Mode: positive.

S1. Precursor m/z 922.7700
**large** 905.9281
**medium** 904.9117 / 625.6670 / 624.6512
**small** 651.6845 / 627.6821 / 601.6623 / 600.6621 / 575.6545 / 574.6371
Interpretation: Tentative composition C59H102NO6+. What was isolated is the M+2 isotope of that ion. RT 69.0 min.

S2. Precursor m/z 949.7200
**large** 949.7227 [C61H98NaO6+ precursor] / 669.4839 / 645.4838 / 133.1011 [C10H13+] / 119.0855 [C9H11+] / 109.1011 [C8H13+] / 105.0698 [C8H9+] / 95.0855 [C7H11+] / 93.0698 [C7H9+] / 91.0543 [C7H7+]
Interpretation: C61H98NaO6+; most likely C61H98O6 as [M+Na]+. No structure assigned. RT 68.9 min.

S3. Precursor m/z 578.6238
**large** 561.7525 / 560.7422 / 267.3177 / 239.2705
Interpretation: Tentative composition C39H80NO+. A better scan would help confirm this. RT 68.9 min.

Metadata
Species: Mus musculus; MERS coronavirus
Mass spectrometer: LTQ Orbitrap Velos
Study design: Lipidomics of lungs from hDPP4 transgenic mice infected with mouse-adapted icMERS-CoV at two doses, compared with mock-infected controls, sampled on days 2, 4 and 7. The study is part of a multi-omics compendium of host responses to viral infection.
Dose: 5x10^6 pfu
Treatment: icMERS-CoV MA1 infection, 5x10^6 pfu
Method: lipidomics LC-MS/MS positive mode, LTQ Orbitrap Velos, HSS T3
Material: lung
Time: day 4
Strain: C57BL/6J-hDPP4
Project: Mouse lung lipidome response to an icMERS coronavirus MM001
